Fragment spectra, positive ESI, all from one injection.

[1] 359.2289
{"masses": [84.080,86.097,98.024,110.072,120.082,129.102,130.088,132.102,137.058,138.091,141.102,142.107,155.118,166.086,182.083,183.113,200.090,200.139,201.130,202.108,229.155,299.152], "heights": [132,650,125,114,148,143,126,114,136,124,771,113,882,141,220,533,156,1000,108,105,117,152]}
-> Tentatively Asn-Ile-Leu, CCC(C)C(NC(=O)C(N)CC(N)=O)C(=O)NC(CC(C)C)C(=O)O or a related isomer (C16H30N4O5, [M+H]+). tR 3.1 min.
Peak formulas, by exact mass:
- m/z 84.080 C5H10N+
- m/z 86.097 C5H12N+
- m/z 98.024 C4H4NO2+
- m/z 110.072 C5H8N3+
- m/z 120.082 C8H10N+
- m/z 129.102 C6H13N2O+
- m/z 132.102 C6H14NO2+
- m/z 137.058 C6H7N3O+•
- m/z 138.091 C8H12NO+
- m/z 141.102 C7H13N2O+
- m/z 155.118 C8H15N2O+
- m/z 166.086 C9H12NO2+
- m/z 183.113 C9H15N2O2+
- m/z 200.090 C7H12N4O3+•
- m/z 200.139 C9H18N3O2+
- m/z 202.108 C9H16NO4+
- m/z 229.155 C11H21N2O3+

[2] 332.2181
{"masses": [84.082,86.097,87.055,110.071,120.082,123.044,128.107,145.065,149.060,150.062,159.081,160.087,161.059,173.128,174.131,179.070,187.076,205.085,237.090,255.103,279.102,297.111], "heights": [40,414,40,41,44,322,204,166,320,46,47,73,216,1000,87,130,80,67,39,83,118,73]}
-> Tentatively Ser-Ile-Ile, CCC(C)C(NC(=O)C(NC(=O)C(N)CO)C(C)CC)C(=O)O or a related isomer (C15H29N3O5, [M+H]+). tR 3.1 min.
Peak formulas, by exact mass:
- m/z 86.097 C5H12N+
- m/z 110.071 C5H8N3+
- m/z 120.082 C8H10N+
- m/z 123.044 C7H7O2+
- m/z 128.107 C7H14NO+
- m/z 145.065 C10H9O+
- m/z 149.060 C9H9O2+
- m/z 159.081 C11H11O+
- m/z 160.087 C9H10N3+
- m/z 161.059 C10H9O2+
- m/z 173.128 C8H17N2O2+
- m/z 179.070 C10H11O3+
Possible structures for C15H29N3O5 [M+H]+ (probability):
- Ser-Ile-Ile, CCC(C)C(NC(=O)C(NC(=O)C(N)CO)C(C)CC)C(=O)O: 0.08
- Ser-Leu-Leu, CC(C)CC(NC(=O)C(CC(C)C)NC(=O)C(N)CO)C(=O)O: 0.04
- Ser-Ile-Leu, CCC(C)C(NC(=O)C(N)CO)C(=O)NC(CC(C)C)C(=O)O: 0.03
- not listed: 0.85

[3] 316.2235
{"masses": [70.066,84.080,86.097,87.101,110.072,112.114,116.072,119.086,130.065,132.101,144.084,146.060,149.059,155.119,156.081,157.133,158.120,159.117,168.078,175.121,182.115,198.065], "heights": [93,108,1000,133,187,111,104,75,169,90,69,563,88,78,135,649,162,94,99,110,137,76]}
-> Tentative composition C15H30N3O4+. A better scan would help confirm this. tR 3.2 min.
Peak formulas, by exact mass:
- m/z 70.066 C4H8N+
- m/z 84.080 C5H10N+
- m/z 86.097 C5H12N+
- m/z 110.072 C5H8N3+
- m/z 119.086 C9H11+
- m/z 130.065 C9H8N+
- m/z 146.060 C9H8NO+
- m/z 156.081 C11H10N+
- m/z 157.133 C8H17N2O+
- m/z 159.117 C12H15+

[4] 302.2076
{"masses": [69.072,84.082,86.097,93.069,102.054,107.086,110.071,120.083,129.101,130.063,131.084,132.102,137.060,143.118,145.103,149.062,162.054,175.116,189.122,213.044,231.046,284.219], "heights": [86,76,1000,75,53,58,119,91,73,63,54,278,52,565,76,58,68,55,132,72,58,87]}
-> Likely formula C14H27N3O4 ([M+H]+, ion C14H28N3O4+). A better scan would help confirm this. tR 3.2 min.
Peak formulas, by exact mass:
- m/z 84.082 C5H10N+
- m/z 86.097 C5H12N+
- m/z 102.054 C4H8NO2+
- m/z 107.086 C8H11+
- m/z 110.071 C5H8N3+
- m/z 132.102 C6H14NO2+
- m/z 137.060 C8H9O2+
- m/z 143.118 C7H15N2O+
- m/z 162.054 C9H8NO2+

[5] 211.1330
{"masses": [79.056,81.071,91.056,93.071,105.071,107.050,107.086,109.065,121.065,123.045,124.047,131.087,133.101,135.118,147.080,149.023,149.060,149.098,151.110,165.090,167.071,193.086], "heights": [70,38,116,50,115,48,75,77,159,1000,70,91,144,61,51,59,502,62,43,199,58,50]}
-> Likely formula C12H18O3 ([M+H]+, ion C12H19O3+). tR 3.2 min.
Peak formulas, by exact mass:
- m/z 105.071 C8H9+
- m/z 107.050 C7H7O+
- m/z 107.086 C8H11+
- m/z 109.065 C7H9O+
- m/z 121.065 C8H9O+ (loss of C4H10O2)
- m/z 123.045 C7H7O2+ (loss of C5H12O)
- m/z 131.087 C10H11+ (loss of C2H8O3)
- m/z 133.101 C10H13+ (loss of C2H6O3)
- m/z 135.118 C10H15+ (loss of C2H4O3)
- m/z 147.080 C10H11O+ (loss of C2H8O2)
- m/z 149.060 C9H9O2+ (loss of C3H10O)
- m/z 165.090 C10H13O2+ (loss of C2H6O)
- m/z 167.071 C9H11O3+ (loss of C3H8)

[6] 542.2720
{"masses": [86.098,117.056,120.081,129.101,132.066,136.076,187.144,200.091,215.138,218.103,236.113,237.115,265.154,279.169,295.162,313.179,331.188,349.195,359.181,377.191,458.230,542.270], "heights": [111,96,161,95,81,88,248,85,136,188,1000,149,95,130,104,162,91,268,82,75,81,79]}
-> Likely formula C25H39N3O10 ([M+H]+, ion C25H40N3O10+). Class: Carboxylic acids and derivatives. tR 3.3 min.
Peak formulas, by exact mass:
- m/z 120.081 C8H10N+
- m/z 132.066 C5H10NO3+
- m/z 136.076 C8H10NO+
- m/z 187.144 C9H19N2O2+
- m/z 200.091 C9H14NO4+
- m/z 218.103 C9H16NO5+
- m/z 236.113 C9H18NO6+
- m/z 265.154 C14H21N2O3+
- m/z 313.179 C20H25O3+
- m/z 331.188 C15H27N2O6+
- m/z 359.181 C16H27N2O7+
- m/z 377.191 C16H29N2O8+
- m/z 458.230 C24H32N3O6+ (loss of CH8O4)
- m/z 542.270 C25H40N3O10+ (precursor)
Possible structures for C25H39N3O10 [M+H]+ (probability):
- CC(C)CC(NC(=O)C(NCC(=O)C(O)C(O)C(O)CO)C(C)O)C(=O)NC(Cc1ccccc1)C(=O)O (in silico): 0.15
- CCC(C)C(NC(=O)C(NCC(=O)C(O)C(O)C(O)CO)C(C)O)C(=O)NC(Cc1ccccc1)C(=O)O (in silico): 0.03
- not listed: 0.82

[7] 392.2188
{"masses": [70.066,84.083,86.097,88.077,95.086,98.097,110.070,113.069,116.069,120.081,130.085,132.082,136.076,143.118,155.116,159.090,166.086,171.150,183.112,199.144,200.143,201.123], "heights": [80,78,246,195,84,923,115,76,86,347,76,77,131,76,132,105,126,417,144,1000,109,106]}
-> By mass alone: 171.150 C9H19N2O+, 143.118 C7H15N2O+, 136.076 C8H10NO+, 120.081 C8H10N+, 98.097 C6H12N+, 95.086 C7H11+, 88.077 C4H10NO+, 86.097 C5H12N+, 70.066 C4H8N+. Often a marker: 120.081 (phenylalanine immonium), 86.097 (leucine or isoleucine immonium); isomers are possible. No formula scored well. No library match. tR 3.3 min.

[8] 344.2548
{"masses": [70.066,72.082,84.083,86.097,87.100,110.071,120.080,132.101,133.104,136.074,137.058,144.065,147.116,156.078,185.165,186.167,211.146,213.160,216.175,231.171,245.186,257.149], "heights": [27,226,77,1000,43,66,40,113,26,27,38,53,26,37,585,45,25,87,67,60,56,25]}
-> Tentatively Val-Leu-Ile, CCC(C)C(NC(=O)C(CC(C)C)NC(=O)C(N)C(C)C)C(=O)O or a related isomer (C17H33N3O4, [M+H]+). tR 3.4 min.
Peak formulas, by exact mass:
- m/z 86.097 C5H12N+
- m/z 110.071 C5H8N3+
- m/z 120.080 C8H10N+
- m/z 132.101 C6H14NO2+
- m/z 144.065 C6H10NO3+
- m/z 185.165 C10H21N2O+
- m/z 213.160 C11H21N2O2+
- m/z 216.175 C15H22N+
- m/z 231.171 C11H23N2O3+
- m/z 245.186 C12H25N2O3+ (loss of C5H9NO)
Possible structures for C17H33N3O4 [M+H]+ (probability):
- Val-Ile-Ile, CCC(C)C(NC(=O)C(NC(=O)C(N)C(C)C)C(C)CC)C(=O)O: 0.06
- Val-Ile-Leu, CCC(C)C(NC(=O)C(N)C(C)C)C(=O)NC(CC(C)C)C(=O)O: 0.04
- Val-Leu-Ile, CCC(C)C(NC(=O)C(CC(C)C)NC(=O)C(N)C(C)C)C(=O)O: 0.03
- not listed: 0.87

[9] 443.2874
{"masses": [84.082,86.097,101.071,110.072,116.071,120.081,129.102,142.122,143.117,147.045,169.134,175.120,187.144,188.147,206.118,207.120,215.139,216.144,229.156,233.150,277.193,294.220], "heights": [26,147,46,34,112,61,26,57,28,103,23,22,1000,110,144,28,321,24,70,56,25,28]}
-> Tentative composition C21H39N4O6+. tR 3.4 min.
Peak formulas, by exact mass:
- m/z 86.097 C5H12N+
- m/z 101.071 C4H9N2O+
- m/z 116.071 C5H10NO2+
- m/z 120.081 C8H10N+
- m/z 142.122 C8H16NO+
- m/z 147.045 C9H7O2+
- m/z 187.144 C9H19N2O2+
- m/z 206.118 C12H16NO2+
- m/z 215.139 C10H19N2O3+
- m/z 233.150 C10H21N2O4+

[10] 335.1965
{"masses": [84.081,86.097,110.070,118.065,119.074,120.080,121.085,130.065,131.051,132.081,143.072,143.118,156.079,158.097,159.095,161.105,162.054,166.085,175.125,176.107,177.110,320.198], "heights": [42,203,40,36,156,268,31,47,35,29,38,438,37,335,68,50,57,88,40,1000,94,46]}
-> Likely formula C18H26N2O4 ([M+H]+, ion C18H27N2O4+). tR 3.4 min.
Peak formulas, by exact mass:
- m/z 84.081 C5H10N+
- m/z 86.097 C5H12N+
- m/z 119.074 C8H9N+•
- m/z 120.080 C8H10N+
- m/z 130.065 C9H8N+
- m/z 143.118 C7H15N2O+
- m/z 158.097 C11H12N+
- m/z 162.054 C9H8NO2+
- m/z 166.085 C9H12NO2+
- m/z 176.107 C11H14NO+

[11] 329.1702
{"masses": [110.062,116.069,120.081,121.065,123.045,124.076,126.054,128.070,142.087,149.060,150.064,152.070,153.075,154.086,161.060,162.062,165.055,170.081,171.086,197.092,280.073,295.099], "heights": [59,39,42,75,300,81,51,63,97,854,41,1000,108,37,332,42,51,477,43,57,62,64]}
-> By mass alone: 142.087 C7H12NO2+, 124.076 C7H10NO+, 123.045 C7H7O2+, 121.065 C8H9O+. Ranked ion formulas (unconfirmed): C15H25N2O6+ (77% of fragment height). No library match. tR 3.4 min.

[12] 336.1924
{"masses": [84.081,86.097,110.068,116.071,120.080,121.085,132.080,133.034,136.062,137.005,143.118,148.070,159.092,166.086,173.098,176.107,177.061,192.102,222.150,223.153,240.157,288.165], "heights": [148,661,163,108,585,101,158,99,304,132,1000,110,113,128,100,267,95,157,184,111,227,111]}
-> Tentatively Gly-Leu-Phe, CC(C)CC(NC(=O)CN)C(=O)NC(Cc1ccccc1)C(=O)O or a related isomer (C17H25N3O4, [M+H]+). tR 3.4 min.
Peak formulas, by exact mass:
- m/z 84.081 C5H10N+
- m/z 86.097 C5H12N+
- m/z 116.071 C5H10NO2+
- m/z 120.080 C8H10N+
- m/z 132.080 C9H10N+
- m/z 136.062 C4H10NO4+
- m/z 143.118 C7H15N2O+
- m/z 159.092 C10H11N2+
- m/z 166.086 C9H12NO2+
- m/z 176.107 C11H14NO+
- m/z 192.102 C11H14NO2+
- m/z 222.150 C13H20NO2+
Possible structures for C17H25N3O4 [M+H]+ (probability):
- Gly-Leu-Phe, CC(C)CC(NC(=O)CN)C(=O)NC(Cc1ccccc1)C(=O)O: 0.23
- Leu-Gly-Phe, CC(C)CC(N)C(=O)NCC(=O)NC(Cc1ccccc1)C(=O)O: 0.17
- Gly-Ile-Phe, CCC(C)C(NC(=O)CN)C(=O)NC(Cc1ccccc1)C(=O)O: 0.06
- not listed: 0.54

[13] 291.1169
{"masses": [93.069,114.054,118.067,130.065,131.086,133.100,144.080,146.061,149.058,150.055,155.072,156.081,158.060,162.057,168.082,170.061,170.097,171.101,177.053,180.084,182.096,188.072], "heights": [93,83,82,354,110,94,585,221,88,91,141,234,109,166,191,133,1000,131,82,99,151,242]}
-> By mass alone: 170.097 C12H12N+, 156.081 C11H10N+, 131.086 C10H11+, 130.065 C9H8N+. Often a marker: 130.065 (indole methylene); isomers are possible. No formula scored well. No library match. tR 3.4 min.

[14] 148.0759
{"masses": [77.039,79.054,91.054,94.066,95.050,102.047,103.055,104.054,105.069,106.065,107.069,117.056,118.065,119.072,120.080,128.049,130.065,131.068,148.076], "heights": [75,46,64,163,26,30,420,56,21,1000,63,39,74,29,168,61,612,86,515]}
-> Likely O=C1CCc2ccccc2N1 (C9H9NO, [M+H]+). tR 3.4 min.
Peak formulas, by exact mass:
- m/z 77.039 C6H5+ phenyl
- m/z 79.054 C6H7+ (loss of C3H3NO)
- m/z 91.054 C7H7+ benzyl/tropylium
- m/z 94.066 C6H8N+ (loss of C3H2O)
- m/z 103.055 C8H7+ (loss of CH3NO)
- m/z 106.065 C7H8N+ (loss of C2H2O)
- m/z 118.065 C8H8N+ (loss of CH2O)
- m/z 120.080 C8H10N+ (loss of CO)
- m/z 130.065 C9H8N+ (loss of H2O)
- m/z 148.076 C9H10NO+ (precursor)
Possible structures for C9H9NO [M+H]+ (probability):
- O=C1CCc2ccccc2N1: 0.82
- not listed: 0.18

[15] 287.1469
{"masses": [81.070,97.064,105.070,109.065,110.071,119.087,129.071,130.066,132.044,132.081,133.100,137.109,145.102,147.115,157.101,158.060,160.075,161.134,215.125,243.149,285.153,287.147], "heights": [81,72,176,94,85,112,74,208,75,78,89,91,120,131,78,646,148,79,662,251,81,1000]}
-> Tentative composition C12H24NaO6+. A better scan would help confirm this. tR 3.4 min.

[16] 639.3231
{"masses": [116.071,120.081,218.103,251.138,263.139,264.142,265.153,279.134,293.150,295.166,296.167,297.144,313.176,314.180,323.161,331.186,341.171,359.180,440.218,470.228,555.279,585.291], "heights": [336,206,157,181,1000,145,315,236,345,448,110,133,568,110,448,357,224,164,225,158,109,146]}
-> Tentative composition C30H47N4O11+. tR 3.4 min.
Peak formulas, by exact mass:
- m/z 116.071 C5H10NO2+
- m/z 120.081 C8H10N+
- m/z 218.103 C9H16NO5+
- m/z 251.138 C13H19N2O3+
- m/z 263.139 C14H19N2O3+
- m/z 279.134 C14H19N2O4+
- m/z 293.150 C15H21N2O4+
- m/z 295.166 C15H23N2O4+
- m/z 297.144 C14H21N2O5+
- m/z 313.176 C15H25N2O5+
- m/z 323.161 C16H23N2O5+
- m/z 331.186 C15H27N2O6+
- m/z 341.171 C16H25N2O6+
- m/z 359.180 C16H27N2O7+
- m/z 585.291 C30H41N4O8+ (loss of 3 H2O)
Possible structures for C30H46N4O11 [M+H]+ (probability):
- CC(C)CC(NC(=O)C(NCC(=O)C(O)C(O)C(O)CO)C(C)O)C(=O)NC(Cc1ccccc1)C(=O)N1CCCC1C(=O)O (in silico): 0.14
- not listed: 0.86

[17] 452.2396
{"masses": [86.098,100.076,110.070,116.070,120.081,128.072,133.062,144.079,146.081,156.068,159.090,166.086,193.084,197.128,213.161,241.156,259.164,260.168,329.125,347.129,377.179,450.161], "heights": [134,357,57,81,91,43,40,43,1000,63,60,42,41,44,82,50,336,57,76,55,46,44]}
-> Likely formula C22H33N3O7 ([M+H]+, ion C22H34N3O7+). tR 3.5 min.
Peak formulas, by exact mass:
- m/z 100.076 C5H10NO+
- m/z 116.070 C5H10NO2+
- m/z 120.081 C8H10N+
- m/z 133.062 C4H9N2O3+
- m/z 146.081 C6H12NO3+
- m/z 166.086 C9H12NO2+
- m/z 197.128 C10H17N2O2+
- m/z 213.161 C11H21N2O2+

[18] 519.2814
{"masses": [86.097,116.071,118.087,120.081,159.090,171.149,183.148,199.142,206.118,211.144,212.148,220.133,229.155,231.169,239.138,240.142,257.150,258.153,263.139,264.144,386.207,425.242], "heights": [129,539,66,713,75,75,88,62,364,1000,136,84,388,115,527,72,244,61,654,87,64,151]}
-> Likely formula C26H38N4O7 ([M+H]+, ion C26H39N4O7+). tR 3.5 min.
Peak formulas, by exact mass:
- m/z 86.097 C5H12N+
- m/z 116.071 C5H10NO2+
- m/z 118.087 C5H12NO2+
- m/z 120.081 C8H10N+
- m/z 171.149 C9H19N2O+
- m/z 183.148 C10H19N2O+
- m/z 206.118 C12H16NO2+
- m/z 211.144 C11H19N2O2+
- m/z 220.133 C13H18NO2+
- m/z 229.155 C11H21N2O3+
- m/z 239.138 C12H19N2O3+
- m/z 257.150 C12H21N2O4+
- m/z 263.139 C14H19N2O3+
- m/z 386.207 C21H28N3O4+

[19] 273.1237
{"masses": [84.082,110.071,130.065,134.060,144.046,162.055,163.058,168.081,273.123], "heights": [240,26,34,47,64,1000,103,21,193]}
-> Ranked ion formulas (unconfirmed): C15H17N2O3+ (57% of fragment height). Top candidate: [M+H]+ of C15H16N2O3. If C15H17N2O3+: peaks explained: 162.055 C9H8NO2+, 144.046 C9H6NO+, 134.060 C8H8NO+, 84.082 C5H10N+. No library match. tR 3.6 min.

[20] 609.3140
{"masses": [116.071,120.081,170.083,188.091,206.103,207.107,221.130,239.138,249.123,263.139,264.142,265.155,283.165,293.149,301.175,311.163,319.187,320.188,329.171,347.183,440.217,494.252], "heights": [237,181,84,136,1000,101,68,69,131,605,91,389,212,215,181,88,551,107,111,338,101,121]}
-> Likely formula C29H44N4O10 ([M+H]+, ion C29H45N4O10+). A better scan would help confirm this. tR 3.6 min.
Peak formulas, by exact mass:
- m/z 116.071 C5H10NO2+
- m/z 120.081 C8H10N+
- m/z 188.091 C8H14NO4+
- m/z 206.103 C8H16NO5+
- m/z 221.130 C12H17N2O2+
- m/z 249.123 C13H17N2O3+
- m/z 263.139 C14H19N2O3+
- m/z 265.155 C14H21N2O3+
- m/z 283.165 C14H23N2O4+
- m/z 293.149 C15H21N2O4+
- m/z 301.175 C14H25N2O5+
- m/z 319.187 C14H27N2O6+
- m/z 329.171 C15H25N2O6+
- m/z 347.183 C15H27N2O7+
- m/z 440.217 C21H32N2O8+•

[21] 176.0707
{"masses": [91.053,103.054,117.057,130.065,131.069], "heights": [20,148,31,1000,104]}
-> Likely Indole-3-acetic acid, O=C(O)Cc1c[nH]c2ccccc12 (C10H9NO2, [M+H]+). tR 3.6 min.
Peak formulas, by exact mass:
- m/z 103.054 C8H7+ (loss of C2H3NO2)
- m/z 130.065 C9H8N+ indolylmethyl (quinolinium)
Possible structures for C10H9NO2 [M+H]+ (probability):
- Indole-3-acetic acid, O=C(O)Cc1c[nH]c2ccccc12: 0.71
- not listed: 0.29

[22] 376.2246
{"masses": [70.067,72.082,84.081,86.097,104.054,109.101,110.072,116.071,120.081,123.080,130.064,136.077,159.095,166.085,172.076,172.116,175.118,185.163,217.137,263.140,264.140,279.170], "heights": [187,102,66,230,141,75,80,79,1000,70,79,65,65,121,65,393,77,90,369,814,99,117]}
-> Tentative composition C17H34N3O4S+. A better scan would help confirm this. tR 3.6 min.
Peak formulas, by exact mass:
- m/z 84.081 C5H10N+
- m/z 86.097 C5H12N+
- m/z 109.101 C8H13+
- m/z 110.072 C5H8N3+
- m/z 116.071 C5H10NO2+
- m/z 120.081 C8H10N+
- m/z 123.080 C8H11O+
- m/z 159.095 C7H15N2S+
- m/z 172.076 C11H10NO+
- m/z 172.116 C9H18NS+
- m/z 217.137 C10H21N2OS+
- m/z 279.170 C15H23N2O3+ (loss of C2H11NOS)

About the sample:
Organism or sample type: Mus musculus
Instrument: maXis
Study design: Fecal metabolomics of mice to study how APE1 protects the digestive tract from DNA damage initiated by bacterial infection. Mouse groups (wild type, heterozygous, and other genotypes) were sampled at several weeks.
Preparation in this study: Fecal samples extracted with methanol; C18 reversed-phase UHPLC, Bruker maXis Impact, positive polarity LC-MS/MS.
Extract: methanol
Method: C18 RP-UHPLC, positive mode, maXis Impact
Material: feces
Project: SEED Mouse Fecal
Repository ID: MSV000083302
